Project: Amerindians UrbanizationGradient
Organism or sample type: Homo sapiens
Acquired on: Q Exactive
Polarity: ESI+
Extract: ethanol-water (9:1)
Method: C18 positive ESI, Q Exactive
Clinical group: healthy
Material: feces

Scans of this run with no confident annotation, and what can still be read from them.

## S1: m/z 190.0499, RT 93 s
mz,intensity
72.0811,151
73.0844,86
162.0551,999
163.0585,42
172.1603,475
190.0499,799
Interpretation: C10H8NO3+; most likely C10H7NO3 as [M+H]+. No structure assigned. Confidence 0.86.
Chance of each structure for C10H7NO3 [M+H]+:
  Kynurenic acid, O=C(O)c1cc(=O)c2ccccc2[nH]1 0.33
  (8-hydroxyquinolin-2-yl) formate, O=COc1ccc2cccc(O)c2n1 0.07
  4-acetyl-1,3-benzoxazole-2-carbaldehyde, CC(=O)c1cccc2oc(C=O)nc12 0.06
  other 0.54

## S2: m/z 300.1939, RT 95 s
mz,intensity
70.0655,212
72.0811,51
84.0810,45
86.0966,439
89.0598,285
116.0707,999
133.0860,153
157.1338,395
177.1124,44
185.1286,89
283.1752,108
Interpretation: Fragment formulas: 157.1338 C8H17N2O+, 116.0707 C5H10NO2+, 86.0966 C5H12N+, 70.0655 C4H8N+. C14H26N3O4+; most likely C14H25N3O4 as [M+H]+. No structure assigned. Confidence 0.77.
Chance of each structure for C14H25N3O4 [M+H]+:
  Leu-Ala-Pro, CC(C)CC(N)C(=O)NC(C)C(=O)N1CCCC1C(=O)O 0.08
  Ala-Ile-Pro, CCC(C)C(NC(=O)C(C)N)C(=O)N1CCCC1C(=O)O 0.05
  Ile-Ala-Pro, CCC(C)C(N)C(=O)NC(C)C(=O)N1CCCC1C(=O)O 0.04
  other 0.83

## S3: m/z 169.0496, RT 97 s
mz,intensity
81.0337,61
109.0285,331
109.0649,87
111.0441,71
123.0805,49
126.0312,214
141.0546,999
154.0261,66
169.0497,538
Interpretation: Main product ions: 141.0546 C7H9O3+, 111.0441 C6H7O2+, 109.0285 C6H5O2+. C8H9O4+; most likely C8H8O4 as [M+H]+. No structure assigned. Confidence 0.83.
Chance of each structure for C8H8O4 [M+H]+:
  2,6-Dimethoxyquinone, COC1=CC(=O)C=C(OC)C1=O 0.30
  2,5-Dimethoxy-1,4-benzoquinone, COC1=CC(=O)C(OC)=CC1=O 0.17
  4,5-dimethoxycyclohexa-3,5-diene-1,2-dione, COC1=CC(=O)C(=O)C=C1OC 0.09
  3,5-dimethoxycyclohexa-3,5-diene-1,2-dione, COC1=CC(=O)C(=O)C(OC)=C1 0.05
  other 0.39

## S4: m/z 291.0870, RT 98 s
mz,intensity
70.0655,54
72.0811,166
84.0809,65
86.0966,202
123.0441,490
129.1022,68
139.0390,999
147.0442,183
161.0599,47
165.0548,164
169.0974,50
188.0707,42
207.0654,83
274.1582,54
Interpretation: Fragments with one fitting formula: 86.0966 C5H12N+, 84.0809 C5H10N+, 72.0811 C4H10N+, 70.0655 C4H8N+. Commonly read as 86.0966 (leucine or isoleucine immonium), though other structures fit.

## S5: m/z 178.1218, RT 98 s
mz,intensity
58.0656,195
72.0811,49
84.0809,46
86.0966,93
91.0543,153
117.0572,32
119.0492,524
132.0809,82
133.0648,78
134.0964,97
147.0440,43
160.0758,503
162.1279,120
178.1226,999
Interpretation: C11H16NO+; most likely C11H16NO as [M]+. No structure assigned. Confidence 0.74.
Chance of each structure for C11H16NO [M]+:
  (2-formylphenyl)methyl-trimethylazanium, C[N+](C)(C)Cc1ccccc1C=O 0.19
  (3-formylphenyl)methyl-trimethylazanium, C[N+](C)(C)Cc1cccc(C=O)c1 0.05
  trimethyl(phenacyl)azanium, C[N+](C)(C)CC(=O)c1ccccc1 0.03
  other 0.73

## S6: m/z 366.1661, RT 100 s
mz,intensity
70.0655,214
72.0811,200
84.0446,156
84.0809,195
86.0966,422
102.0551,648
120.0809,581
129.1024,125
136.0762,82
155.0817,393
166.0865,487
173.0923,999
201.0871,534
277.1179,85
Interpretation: Tentatively Glu-Ala-Phe, CC(NC(=O)C(N)CCC(=O)O)C(=O)NC(Cc1ccccc1)C(=O)O or a related isomer (C17H23N3O6, [M+H]+). Confidence 0.52.
Chance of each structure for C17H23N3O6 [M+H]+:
  Glu-Ala-Phe, CC(NC(=O)C(N)CCC(=O)O)C(=O)NC(Cc1ccccc1)C(=O)O 0.42
  other 0.58

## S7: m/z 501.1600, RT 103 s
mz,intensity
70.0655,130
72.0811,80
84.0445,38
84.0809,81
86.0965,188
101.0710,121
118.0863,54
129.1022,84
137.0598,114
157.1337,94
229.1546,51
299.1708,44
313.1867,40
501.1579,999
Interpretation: Fragments with one fitting formula: 101.0710 C4H9N2O+, 86.0965 C5H12N+, 84.0809 C5H10N+, 72.0811 C4H10N+, 70.0655 C4H8N+. Commonly read as 86.0965 (leucine or isoleucine immonium), 84.0809 (lysine or pipecolate immonium), 70.0655 (proline immonium), though other structures fit.

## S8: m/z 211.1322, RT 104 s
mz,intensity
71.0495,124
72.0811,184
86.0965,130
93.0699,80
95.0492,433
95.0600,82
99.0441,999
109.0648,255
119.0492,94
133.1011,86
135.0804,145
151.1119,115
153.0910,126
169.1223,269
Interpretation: Mass differences fit C2H2O to 169.1223, C2H4O2 to 151.1119. Fragments with one fitting formula: 133.1011 C10H13+, 93.0699 C7H9+, 86.0965 C5H12N+, 72.0811 C4H10N+, 71.0495 C4H7O+.
